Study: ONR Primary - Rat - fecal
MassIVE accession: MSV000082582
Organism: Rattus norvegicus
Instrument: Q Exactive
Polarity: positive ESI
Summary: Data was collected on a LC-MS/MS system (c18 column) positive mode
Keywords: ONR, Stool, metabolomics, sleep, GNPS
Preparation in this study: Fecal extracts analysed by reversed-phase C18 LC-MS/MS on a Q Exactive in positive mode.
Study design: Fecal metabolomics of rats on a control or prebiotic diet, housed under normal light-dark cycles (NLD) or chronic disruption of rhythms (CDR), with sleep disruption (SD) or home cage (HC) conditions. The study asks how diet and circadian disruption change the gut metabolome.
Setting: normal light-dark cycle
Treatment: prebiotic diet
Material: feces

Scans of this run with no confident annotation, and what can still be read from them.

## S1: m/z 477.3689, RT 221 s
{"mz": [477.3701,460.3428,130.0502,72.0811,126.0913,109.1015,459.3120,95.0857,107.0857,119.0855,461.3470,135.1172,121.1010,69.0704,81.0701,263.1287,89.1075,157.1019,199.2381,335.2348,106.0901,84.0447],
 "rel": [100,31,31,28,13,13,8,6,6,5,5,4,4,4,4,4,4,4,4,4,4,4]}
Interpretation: Ion C28H49N2O4+, likely [M+H]+ of C28H48N2O4; structure open. (p = 0.81).
Ranked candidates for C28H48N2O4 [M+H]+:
CC(CCC(=O)NCCCCN)C1CCC2C3C(=O)C(O)C4CC(O)CCC4(C)C3CCC12C (in silico) 0.11
CC(CCC(=O)NCCCCN)C1CCC2C3C(=O)CC4CC(O)CCC4(C)C3CC(O)C12C (in silico) 0.03
none of these 0.86
Peak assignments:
69.0704 = C5H9+
72.0811 = C4H10N+
81.0701 = C6H9+
84.0447 = C4H6NO+
89.1075 = C4H13N2+
95.0857 = C7H11+
107.0857 = C8H11+
109.1015 = C8H13+
119.0855 = C9H11+
121.1010 = C9H13+
126.0913 = C7H12NO+
130.0502 = C5H8NO3+
135.1172 = C10H15+
157.1019 = C12H13+
263.1287 = C15H19O4+
335.2348 = C19H31N2O3+ (loss of C9H18O)
460.3428 = C28H46NO4+ (loss of NH3)
477.3701 = precursor

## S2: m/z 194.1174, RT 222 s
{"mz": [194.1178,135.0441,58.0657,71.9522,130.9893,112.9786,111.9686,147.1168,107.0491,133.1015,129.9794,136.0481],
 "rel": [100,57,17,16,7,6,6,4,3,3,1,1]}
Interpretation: Ion C11H16NO2+, likely [M]+ of C11H16NO2; structure open. (p = 0.81).
Ranked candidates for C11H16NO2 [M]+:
(4-carboxyphenyl)methyl-trimethylazanium, C[N+](C)(C)Cc1ccc(C(=O)O)cc1 0.48
(3-carboxyphenyl)methyl-trimethylazanium, C[N+](C)(C)Cc1cccc(C(=O)O)c1 0.03
none of these 0.49
Peak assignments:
58.0657 = C3H8N+ (loss of C8H8O2)
107.0491 = C7H7O+ (loss of C4H9NO)
133.1015 = C10H13+ (loss of CH3NO2)
135.0441 = C8H7O2+ (loss of C3H9N)
194.1178 = precursor

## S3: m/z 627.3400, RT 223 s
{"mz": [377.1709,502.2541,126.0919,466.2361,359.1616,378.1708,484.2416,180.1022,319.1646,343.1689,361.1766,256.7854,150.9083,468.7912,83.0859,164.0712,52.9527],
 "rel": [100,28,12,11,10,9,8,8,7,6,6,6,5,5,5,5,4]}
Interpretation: Ion formula probably C33H47N4O8+. (p = 0.63).
Peak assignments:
83.0859 = C6H11+
126.0919 = C7H12NO+
164.0712 = C9H10NO2+
180.1022 = C10H14NO2+
319.1646 = C17H23N2O4+
343.1689 = C24H23O2+
359.1616 = C19H23N2O5+
361.1766 = C19H25N2O5+
377.1709 = C19H25N2O6+
378.1708 = C23H24NO4+
502.2541 = C26H36N3O7+ (loss of C7H11NO)

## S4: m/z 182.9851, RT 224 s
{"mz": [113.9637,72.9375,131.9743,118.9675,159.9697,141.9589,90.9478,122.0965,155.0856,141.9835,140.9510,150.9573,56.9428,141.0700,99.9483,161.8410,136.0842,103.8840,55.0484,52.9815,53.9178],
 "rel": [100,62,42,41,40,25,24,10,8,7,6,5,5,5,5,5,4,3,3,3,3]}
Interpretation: Likely inorganic or metal-containing ion. (p = 0.80)

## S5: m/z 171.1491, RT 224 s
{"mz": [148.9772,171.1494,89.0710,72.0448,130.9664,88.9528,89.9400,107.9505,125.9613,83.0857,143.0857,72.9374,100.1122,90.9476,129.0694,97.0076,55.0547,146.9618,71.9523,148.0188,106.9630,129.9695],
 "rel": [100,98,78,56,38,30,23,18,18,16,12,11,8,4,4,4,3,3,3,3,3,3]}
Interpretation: Ion formula probably C9H19N2O+.

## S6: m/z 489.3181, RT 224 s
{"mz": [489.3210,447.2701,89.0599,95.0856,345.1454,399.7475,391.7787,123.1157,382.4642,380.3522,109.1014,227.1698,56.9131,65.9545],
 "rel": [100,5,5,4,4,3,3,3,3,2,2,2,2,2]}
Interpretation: Ion formula probably C27H46NaO6+. This scan alone may not settle the call.

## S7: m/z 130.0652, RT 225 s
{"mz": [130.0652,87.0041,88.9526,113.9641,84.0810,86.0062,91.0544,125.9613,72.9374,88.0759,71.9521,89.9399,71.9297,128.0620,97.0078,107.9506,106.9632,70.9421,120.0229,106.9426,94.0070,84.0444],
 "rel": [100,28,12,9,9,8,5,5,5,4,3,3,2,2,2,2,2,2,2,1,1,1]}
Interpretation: Ion formula probably C9H8N+. Another ion of the same compound would help confirm this.

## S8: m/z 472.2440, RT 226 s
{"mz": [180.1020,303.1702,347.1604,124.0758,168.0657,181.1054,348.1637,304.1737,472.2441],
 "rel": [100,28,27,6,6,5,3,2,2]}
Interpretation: Ion formula probably C25H34N3O6+. This scan alone may not settle the call. (p = 0.88).
Peak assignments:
124.0758 = C7H10NO+
168.0657 = C8H10NO3+
180.1020 = C10H14NO2+
303.1702 = C17H23N2O3+ (loss of C8H11NO3)
347.1604 = C18H23N2O5+ (loss of C7H11NO)
472.2441 = precursor

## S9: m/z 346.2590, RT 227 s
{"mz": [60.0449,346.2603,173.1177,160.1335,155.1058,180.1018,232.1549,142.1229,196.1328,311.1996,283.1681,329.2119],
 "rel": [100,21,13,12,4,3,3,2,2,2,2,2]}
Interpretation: Ion formula probably C18H36NO5+. This scan alone may not settle the call. (p = 0.78).
Peak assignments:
60.0449 = C2H6NO+
160.1335 = C8H18NO2+ (loss of C10H18O3)
173.1177 = C9H17O3+ (loss of C9H19NO2)
346.2603 = precursor

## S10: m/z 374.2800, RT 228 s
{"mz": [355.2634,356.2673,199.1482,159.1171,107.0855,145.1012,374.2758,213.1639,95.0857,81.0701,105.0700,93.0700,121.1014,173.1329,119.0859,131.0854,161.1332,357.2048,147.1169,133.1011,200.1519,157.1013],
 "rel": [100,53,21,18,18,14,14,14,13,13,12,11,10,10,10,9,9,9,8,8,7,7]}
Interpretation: Small ions: 173.1329 C13H17+, 161.1332 C12H17+, 159.1171 C12H15+, 157.1013 C12H13+, 147.1169 C11H15+, 145.1012 C11H13+, 133.1011 C10H13+, 131.0854 C10H11+, 121.1014 C9H13+, 119.0859 C9H11+, 107.0855 C8H11+, 105.0700 C8H9+, 95.0857 C7H11+, 93.0700 C7H9+, 81.0701 C6H9+. Formula: undetermined. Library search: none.

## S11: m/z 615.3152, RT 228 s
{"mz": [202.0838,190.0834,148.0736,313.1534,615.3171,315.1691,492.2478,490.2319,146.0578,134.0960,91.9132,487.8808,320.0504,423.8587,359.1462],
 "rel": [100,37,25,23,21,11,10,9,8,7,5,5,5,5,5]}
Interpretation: [M+Na]+ of C33H44N4O6; best candidate, uncertain: Urobilinogen, CCC1=C(C)C(Cc2[nH]c(Cc3[nH]c(CC4NC(=O)C(C)=C4CC)c(C)c3CCC(=O)O)c(CCC(=O)O)c2C)NC1=O. (p = 0.67).
Ranked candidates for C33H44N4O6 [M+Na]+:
Urobilinogen, CCC1=C(C)C(Cc2[nH]c(Cc3[nH]c(CC4NC(=O)C(C)=C4CC)c(C)c3CCC(=O)O)c(CCC(=O)O)c2C)NC1=O 0.67
CCC1=C(C)C(Cc2[nH]c(Cc3[nH]c(CC4NC(=O)C(CC)=C4C)c(C)c3CCC(=O)O)c(CCC(=O)O)c2C)NC1=O 0.08
none of these 0.25
Peak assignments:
134.0960 = C9H12N+
146.0578 = C7H9NNaO+
148.0736 = C7H11NNaO+
202.0838 = C10H13NNaO2+
313.1534 = C16H22N2NaO3+
315.1691 = C16H24N2NaO3+
359.1462 = C18H24NaO6+
490.2319 = C26H33N3NaO5+ (loss of C7H11NO)
492.2478 = C26H35N3NaO5+ (loss of C7H9NO)
615.3171 = precursor

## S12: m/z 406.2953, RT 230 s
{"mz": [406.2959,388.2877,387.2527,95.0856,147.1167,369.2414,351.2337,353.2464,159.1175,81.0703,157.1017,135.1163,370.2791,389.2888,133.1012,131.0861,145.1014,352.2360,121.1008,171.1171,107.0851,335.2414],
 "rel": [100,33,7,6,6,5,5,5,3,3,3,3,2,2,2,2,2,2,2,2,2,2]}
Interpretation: Ion formula probably C24H40NO4+.

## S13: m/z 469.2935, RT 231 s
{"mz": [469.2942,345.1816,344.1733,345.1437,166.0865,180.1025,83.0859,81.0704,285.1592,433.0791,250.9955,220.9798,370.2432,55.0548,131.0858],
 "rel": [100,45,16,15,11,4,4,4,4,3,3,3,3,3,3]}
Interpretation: Ion formula probably C27H42NaO5+. Another ion of the same compound would help confirm this.

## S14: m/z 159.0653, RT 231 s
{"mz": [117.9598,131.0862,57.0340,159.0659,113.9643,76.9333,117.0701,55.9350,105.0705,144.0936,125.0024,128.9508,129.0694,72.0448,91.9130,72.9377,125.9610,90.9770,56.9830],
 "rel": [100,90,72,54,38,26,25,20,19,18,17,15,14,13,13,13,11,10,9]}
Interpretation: Ion formula probably C7H11O4+. This scan alone may not settle the call.

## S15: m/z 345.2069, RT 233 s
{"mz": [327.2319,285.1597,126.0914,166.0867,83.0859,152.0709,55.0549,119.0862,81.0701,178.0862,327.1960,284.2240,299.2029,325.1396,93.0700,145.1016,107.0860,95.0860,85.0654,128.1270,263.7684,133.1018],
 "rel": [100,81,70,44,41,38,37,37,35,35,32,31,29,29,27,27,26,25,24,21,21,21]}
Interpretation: Ion formula C21H29O4+; adduct and structure open. This scan alone may not settle the call.

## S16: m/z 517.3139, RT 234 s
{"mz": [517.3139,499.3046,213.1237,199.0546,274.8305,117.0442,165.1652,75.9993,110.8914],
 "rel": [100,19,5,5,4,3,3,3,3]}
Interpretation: Ion formula probably C28H46NaO7+. (p = 0.66).
Ranked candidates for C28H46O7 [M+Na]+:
Makisteron-A, CC(CC(O)C(C)(O)C1CCC2(O)C3=CC(=O)C4CC(O)C(O)CC4(C)C3CCC12C)C(C)(C)O 0.09
makisterone B, CC(CO)C(C)CC(O)C(C)(O)C1CCC2(O)C3=CC(=O)C4CC(O)C(O)CC4(C)C3CCC12C 0.03
none of these 0.88
Peak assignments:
499.3046 = C28H44NaO6+ (loss of H2O)
517.3139 = precursor

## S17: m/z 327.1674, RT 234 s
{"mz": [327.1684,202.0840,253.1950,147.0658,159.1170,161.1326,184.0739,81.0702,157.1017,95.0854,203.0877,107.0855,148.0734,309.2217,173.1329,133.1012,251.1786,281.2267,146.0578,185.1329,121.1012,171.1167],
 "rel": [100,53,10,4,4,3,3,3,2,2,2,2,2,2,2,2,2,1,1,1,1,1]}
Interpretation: Small ions: 161.1326 C12H17+, 159.1170 C12H15+, 81.0702 C6H9+. Formula: undetermined. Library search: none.

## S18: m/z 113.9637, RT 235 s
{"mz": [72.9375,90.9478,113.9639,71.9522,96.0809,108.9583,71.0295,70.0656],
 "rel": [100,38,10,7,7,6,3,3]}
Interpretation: Probably not a sample metabolite as such: iron adduct ion, FeC2H4NO+. (p = 0.97)

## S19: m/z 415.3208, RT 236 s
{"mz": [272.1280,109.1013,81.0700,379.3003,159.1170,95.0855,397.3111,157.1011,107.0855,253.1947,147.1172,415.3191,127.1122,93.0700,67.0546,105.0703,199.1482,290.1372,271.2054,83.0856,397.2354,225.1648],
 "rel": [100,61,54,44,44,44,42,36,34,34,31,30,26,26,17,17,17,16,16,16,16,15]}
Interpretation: Ion formula C27H43O3+; adduct and structure open. (p = 1.00).
Peak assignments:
67.0546 = C5H7+
81.0700 = C6H9+
83.0856 = C6H11+
93.0700 = C7H9+
95.0855 = C7H11+
105.0703 = C8H9+
107.0855 = C8H11+
109.1013 = C8H13+
127.1122 = C8H15O+
147.1172 = C11H15+
157.1011 = C12H13+
159.1170 = C12H15+
199.1482 = C15H19+
225.1648 = C17H21+ (loss of C10H22O3)
253.1947 = C19H25+ (loss of C8H18O3)
271.2054 = C19H27O+ (loss of C8H16O2)
379.3003 = C27H39O+ (loss of 2 H2O)
397.3111 = C27H41O2+ (loss of H2O)
415.3191 = precursor

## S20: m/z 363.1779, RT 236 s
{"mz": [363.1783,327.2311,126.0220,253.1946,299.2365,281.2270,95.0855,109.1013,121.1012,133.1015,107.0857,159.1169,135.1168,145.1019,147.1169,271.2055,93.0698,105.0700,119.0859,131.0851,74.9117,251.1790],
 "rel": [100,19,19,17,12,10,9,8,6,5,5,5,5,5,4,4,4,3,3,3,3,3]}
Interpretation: Small ions: 159.1169 C12H15+, 147.1169 C11H15+, 145.1019 C11H13+, 135.1168 C10H15+, 133.1015 C10H13+, 131.0851 C10H11+, 121.1012 C9H13+, 119.0859 C9H11+, 109.1013 C8H13+, 107.0857 C8H11+, 105.0700 C8H9+, 95.0855 C7H11+, 93.0698 C7H9+. Formula: undetermined. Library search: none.

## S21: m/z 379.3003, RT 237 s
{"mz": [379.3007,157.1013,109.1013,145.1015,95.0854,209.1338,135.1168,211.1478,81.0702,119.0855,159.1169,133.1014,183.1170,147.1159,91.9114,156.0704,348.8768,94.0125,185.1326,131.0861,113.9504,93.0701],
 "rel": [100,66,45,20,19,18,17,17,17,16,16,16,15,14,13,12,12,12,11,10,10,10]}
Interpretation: Ion formula probably C27H39O+. (p = 0.70).
Ranked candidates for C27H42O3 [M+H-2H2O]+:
CC(C=CCC(C)(C)O)C1CCC2C3=CC=C4CC(O)CC(O)C4(C)C3CCC21C 0.38
CC(C)C(=O)CCC(C)C1CCC2C3=CC=C4CC(O)CC(O)C4(C)C3CCC21C 0.08
CC(CCC(=O)C(C)(C)O)C1CCC2C3=CC=C4CC(O)CCC4(C)C3CCC21C 0.08
diosgenin, CC1CCC2(OC1)OC1CC3C4CC=C5CC(O)CCC5(C)C4CCC3(C)C1C2C 0.04
none of these 0.42
Peak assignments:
81.0702 = C6H9+
93.0701 = C7H9+
95.0854 = C7H11+
109.1013 = C8H13+
119.0855 = C9H11+
131.0861 = C10H11+
133.1014 = C10H13+
135.1168 = C10H15+
145.1015 = C11H13+
157.1013 = C12H13+
159.1169 = C12H15+
183.1170 = C14H15+ (loss of C13H24O)
185.1326 = C14H17+ (loss of C13H22O)
211.1478 = C16H19+ (loss of C11H20O)
379.3007 = precursor

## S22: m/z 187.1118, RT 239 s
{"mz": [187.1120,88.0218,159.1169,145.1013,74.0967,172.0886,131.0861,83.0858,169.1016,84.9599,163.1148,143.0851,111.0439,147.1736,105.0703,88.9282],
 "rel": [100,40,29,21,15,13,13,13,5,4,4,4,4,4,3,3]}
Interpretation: Ion formula probably C13H15O+. (p = 0.78).
Peak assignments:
83.0858 = C6H11+ (loss of C7H4O)
105.0703 = C8H9+ (loss of C5H6O)
131.0861 = C10H11+ (loss of C3H4O)
143.0851 = C11H11+ (loss of C2H4O)
145.1013 = C11H13+ (loss of C2H2O)
159.1169 = C12H15+ (loss of CO)
169.1016 = C13H13+ (loss of H2O)
172.0886 = C12H12O+•
187.1120 = precursor
